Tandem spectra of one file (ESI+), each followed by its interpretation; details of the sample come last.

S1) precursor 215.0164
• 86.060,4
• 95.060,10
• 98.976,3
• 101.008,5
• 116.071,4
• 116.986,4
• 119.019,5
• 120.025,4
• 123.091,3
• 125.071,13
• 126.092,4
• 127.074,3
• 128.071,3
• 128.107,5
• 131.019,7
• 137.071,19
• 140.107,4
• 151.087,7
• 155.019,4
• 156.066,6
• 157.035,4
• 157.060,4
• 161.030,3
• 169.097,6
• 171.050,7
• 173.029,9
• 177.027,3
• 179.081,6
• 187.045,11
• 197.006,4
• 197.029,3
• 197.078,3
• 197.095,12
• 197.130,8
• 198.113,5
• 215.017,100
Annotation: Ion formula probably C6H8NaO7+. A better scan would help confirm this. Eluted at 23 s.

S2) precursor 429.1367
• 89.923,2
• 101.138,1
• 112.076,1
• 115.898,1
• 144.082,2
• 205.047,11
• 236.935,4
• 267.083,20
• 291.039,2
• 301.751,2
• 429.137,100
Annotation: Tentatively COc1cc(C(O)C(O)CO)cc(OC)c1OC1OC(CO)C(O)C(O)C1O or a related isomer (C17H26O11, [M+Na]+). Likely class: Organooxygen compounds. A better scan would help confirm this. Confidence 0.63. Eluted at 23 s.
Assigned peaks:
  m/z 205.047 C9H10NaO4+
  m/z 267.083 C11H16NaO6+
  m/z 429.137 C17H26NaO11+ precursor
Possible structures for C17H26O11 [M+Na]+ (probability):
  COc1cc(C(O)C(O)CO)cc(OC)c1OC1OC(CO)C(O)C(O)C1O (0.63)
  none of these (0.37)

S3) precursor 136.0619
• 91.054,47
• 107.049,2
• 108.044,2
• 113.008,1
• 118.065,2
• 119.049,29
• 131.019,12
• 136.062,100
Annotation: Ion formula C5H6N5+; adduct and structure open. Eluted at 26 s.

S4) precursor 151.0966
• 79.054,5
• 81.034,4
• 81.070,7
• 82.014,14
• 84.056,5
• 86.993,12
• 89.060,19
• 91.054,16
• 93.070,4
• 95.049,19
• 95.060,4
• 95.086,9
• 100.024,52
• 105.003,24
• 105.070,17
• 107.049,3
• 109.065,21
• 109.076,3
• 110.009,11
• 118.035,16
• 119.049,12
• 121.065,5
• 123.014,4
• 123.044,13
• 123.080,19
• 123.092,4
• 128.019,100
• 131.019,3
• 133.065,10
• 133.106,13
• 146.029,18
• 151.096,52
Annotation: Ion formula C6H15O4+; adduct and structure open. A better scan would help confirm this. Much of the strong signal is not assigned to this ion. Eluted at 26 s.

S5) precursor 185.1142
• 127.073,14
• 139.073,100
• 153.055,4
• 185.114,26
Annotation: C6H13N6O+; most likely C6H12N6O as [M+H]+. No structure assigned. Likely class: Triazines. Confidence 0.78. Eluted at 27 s.
Possible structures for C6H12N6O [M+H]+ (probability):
  2-N-(ethoxymethyl)-1,3,5-triazine-2,4,6-triamine, CCOCNc1nc(N)nc(N)n1 (0.49)
  none of these (0.51)

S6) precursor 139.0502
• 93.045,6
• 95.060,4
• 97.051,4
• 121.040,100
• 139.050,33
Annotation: Likely Urocanic acid, O=C(O)C=Cc1cnc[nH]1 (C6H6N2O2, [M+H]+). Confidence 0.80. Eluted at 27 s.
Assigned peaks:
  m/z 93.045 C5H5N2+
  m/z 95.060 C5H7N2+
  m/z 121.040 C6H5N2O+
  m/z 139.050 C6H7N2O2+ precursor
Possible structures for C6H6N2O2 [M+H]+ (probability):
  Urocanic acid, O=C(O)C=Cc1cnc[nH]1 (0.80)
  none of these (0.20)

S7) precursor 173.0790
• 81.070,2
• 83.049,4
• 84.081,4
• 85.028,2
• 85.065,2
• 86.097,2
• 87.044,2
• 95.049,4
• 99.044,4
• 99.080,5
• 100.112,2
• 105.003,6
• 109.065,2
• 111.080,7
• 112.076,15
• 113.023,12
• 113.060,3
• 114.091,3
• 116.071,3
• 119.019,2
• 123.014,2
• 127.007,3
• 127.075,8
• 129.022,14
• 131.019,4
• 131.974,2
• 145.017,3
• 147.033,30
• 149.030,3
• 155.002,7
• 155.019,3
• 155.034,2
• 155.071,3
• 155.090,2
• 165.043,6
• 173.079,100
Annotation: Low-mass fragments fit 127.075 C7H11O2+, 116.071 C5H10NO2+, 113.060 C6H9O2+, 113.023 C5H5O3+, 111.080 C7H11O+, 109.065 C7H9O+, 99.080 C6H11O+, 99.044 C5H7O2+, 95.049 C6H7O+, 85.065 C5H9O+, 85.028 C4H5O2+. Eluted at 28 s.

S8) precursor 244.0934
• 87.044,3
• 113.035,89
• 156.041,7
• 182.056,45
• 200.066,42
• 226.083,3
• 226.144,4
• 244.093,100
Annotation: Ion formula probably C9H14N3O5+. A better scan would help confirm this. Confidence 0.72. Eluted at 28 s.
Assigned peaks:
  m/z 113.035 C4H5N2O2+
  m/z 156.041 C5H6N3O3+
  m/z 182.056 C7H8N3O3+
  m/z 200.066 C7H10N3O4+
  m/z 244.093 C9H14N3O5+ precursor

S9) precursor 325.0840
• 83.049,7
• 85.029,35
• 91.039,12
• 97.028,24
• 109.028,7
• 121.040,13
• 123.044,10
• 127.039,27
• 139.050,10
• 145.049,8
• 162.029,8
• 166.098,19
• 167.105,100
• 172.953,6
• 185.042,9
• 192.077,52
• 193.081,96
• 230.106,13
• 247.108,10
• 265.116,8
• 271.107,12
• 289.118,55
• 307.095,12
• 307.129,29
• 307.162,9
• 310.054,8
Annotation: Low-mass fragments fit 139.050 C6H7N2O2+, 127.039 C6H7O3+, 123.044 C7H7O2+, 109.028 C6H5O2+, 97.028 C5H5O2+, 91.039 C3H7O3+, 85.029 C4H5O2+, 83.049 C5H7O+. Eluted at 29 s.

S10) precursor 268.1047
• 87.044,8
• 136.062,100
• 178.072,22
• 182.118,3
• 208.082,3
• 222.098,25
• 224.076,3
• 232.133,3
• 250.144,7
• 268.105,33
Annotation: Tentatively Adenosine, Nc1ncnc2c1ncn2C1OC(CO)C(O)C1O (C10H13N5O4, [M+H]+). Confidence 0.67. Eluted at 29 s.
Assigned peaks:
  m/z 87.044 C4H7O2+
  m/z 136.062 C5H6N5+
  m/z 178.072 C7H8N5O+
  m/z 222.098 C9H12N5O2+
  m/z 268.105 C10H14N5O4+ precursor
Possible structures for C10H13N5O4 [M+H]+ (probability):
  Adenosine, Nc1ncnc2c1ncn2C1OC(CO)C(O)C1O (0.67)
  none of these (0.33)

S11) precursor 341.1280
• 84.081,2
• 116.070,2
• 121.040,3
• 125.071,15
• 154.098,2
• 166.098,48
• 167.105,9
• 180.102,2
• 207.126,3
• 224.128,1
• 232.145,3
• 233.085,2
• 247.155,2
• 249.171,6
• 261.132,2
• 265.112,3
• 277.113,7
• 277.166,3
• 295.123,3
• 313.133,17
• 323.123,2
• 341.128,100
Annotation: Mass differences fit CO to 313.133, CH2O2 + H2O to 277.113. Low-mass fragments fit 166.098 C8H12N3O+, 125.071 C6H9N2O+. Tentative formulas, best first: C14H21N4O4S+, score 0.43. Eluted at 29 s.

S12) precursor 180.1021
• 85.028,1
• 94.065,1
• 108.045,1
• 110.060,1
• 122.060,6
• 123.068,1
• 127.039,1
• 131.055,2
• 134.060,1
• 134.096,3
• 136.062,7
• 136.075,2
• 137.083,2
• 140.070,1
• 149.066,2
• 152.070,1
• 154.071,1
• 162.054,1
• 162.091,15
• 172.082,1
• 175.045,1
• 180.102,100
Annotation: C10H14NO2+; most likely C10H13NO2 as [M+H]+. No structure assigned. Confidence 0.76. Eluted at 30 s.
Assigned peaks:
  m/z 85.028 C4H5O2+
  m/z 94.065 C6H8N+
  m/z 108.045 C6H6NO+
  m/z 122.060 C7H8NO+
  m/z 134.096 C9H12N+
  m/z 136.075 C8H10NO+
  m/z 137.083 C8H11NO+•
  m/z 152.070 C8H10NO2+
  m/z 162.091 C10H12NO+
  m/z 180.102 C10H14NO2+ precursor
Possible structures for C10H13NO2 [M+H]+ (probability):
  Maltoxazine, O=C1CCC2=C1N1CCCC1OC2 (0.06)
  CC(O)=C1CC(=O)C2=C1CCCN2 (0.04)
  none of these (0.90)

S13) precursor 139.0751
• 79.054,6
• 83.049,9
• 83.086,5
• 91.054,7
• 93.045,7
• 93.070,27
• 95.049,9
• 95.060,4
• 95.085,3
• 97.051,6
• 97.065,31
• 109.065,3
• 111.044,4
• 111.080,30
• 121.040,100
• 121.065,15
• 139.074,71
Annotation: Ion formula C8H11O2+; adduct and structure open. Confidence 1.00. Eluted at 31 s.
Assigned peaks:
  m/z 79.054 C6H7+
  m/z 83.049 C5H7O+
  m/z 83.086 C6H11+
  m/z 91.054 C7H7+
  m/z 93.070 C7H9+
  m/z 95.049 C6H7O+
  m/z 97.065 C6H9O+
  m/z 111.044 C6H7O2+
  m/z 111.080 C7H11O+
  m/z 121.065 C8H9O+
  m/z 139.074 C8H11O2+ precursor

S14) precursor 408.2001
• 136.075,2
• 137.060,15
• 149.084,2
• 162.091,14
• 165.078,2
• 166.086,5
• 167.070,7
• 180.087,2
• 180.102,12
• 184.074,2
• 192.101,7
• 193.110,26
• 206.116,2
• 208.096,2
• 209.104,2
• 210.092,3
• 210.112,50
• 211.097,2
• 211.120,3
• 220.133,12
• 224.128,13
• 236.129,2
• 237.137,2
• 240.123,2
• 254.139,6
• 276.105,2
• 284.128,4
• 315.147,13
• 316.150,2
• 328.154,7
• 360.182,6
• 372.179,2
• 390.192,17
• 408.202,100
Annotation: Tentative formulas, best first: C21H30NO7+, score 0.73. The first would be C21H29NO7 as [M+H]+. Under C21H30NO7+: peaks explained: 390.192 C21H28NO6+, 372.179 C21H26NO5+, 328.154 C19H22NO4+, 254.139 C13H20NO4+, 240.123 C12H18NO4+, 224.128 C12H18NO3+, 220.133 C13H18NO2+, 211.097 C11H15O4+, 210.112 C11H16NO3+, 210.092 C14H12NO+, 208.096 C11H14NO3+, 192.101 C11H14NO2+, 180.102 C10H14NO2+, 167.070 C9H11O3+, 166.086 C9H12NO2+, 162.091 C10H12NO+, 137.060 C8H9O2+. Eluted at 32 s.

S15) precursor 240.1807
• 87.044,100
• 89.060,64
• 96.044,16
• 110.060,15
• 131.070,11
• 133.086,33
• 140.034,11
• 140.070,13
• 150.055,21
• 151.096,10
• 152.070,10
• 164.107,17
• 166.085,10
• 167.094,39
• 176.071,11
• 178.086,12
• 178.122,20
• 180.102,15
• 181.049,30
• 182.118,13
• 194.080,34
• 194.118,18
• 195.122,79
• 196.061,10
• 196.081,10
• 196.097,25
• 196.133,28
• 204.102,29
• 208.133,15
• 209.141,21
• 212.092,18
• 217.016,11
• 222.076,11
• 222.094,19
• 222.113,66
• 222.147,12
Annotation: Ion formula probably C10H26NO5+. Eluted at 33 s.

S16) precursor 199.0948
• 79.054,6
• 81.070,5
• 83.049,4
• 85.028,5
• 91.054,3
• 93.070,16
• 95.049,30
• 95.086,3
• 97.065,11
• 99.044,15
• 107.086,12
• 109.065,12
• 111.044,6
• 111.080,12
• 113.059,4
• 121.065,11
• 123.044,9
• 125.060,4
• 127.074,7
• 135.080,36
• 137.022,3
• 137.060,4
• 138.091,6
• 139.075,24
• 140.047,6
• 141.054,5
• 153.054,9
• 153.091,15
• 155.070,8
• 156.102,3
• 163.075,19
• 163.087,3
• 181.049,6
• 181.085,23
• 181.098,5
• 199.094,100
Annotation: Ion formula probably C6H11N6O2+. A better scan would help confirm this. Eluted at 33 s.

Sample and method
Organism listed for the study: Homo sapiens
Mass spectrometer: Q Exactive
Extract: ethanol
Material: surface swab
Setting: house
Data set: Homechem LCMS data
Repository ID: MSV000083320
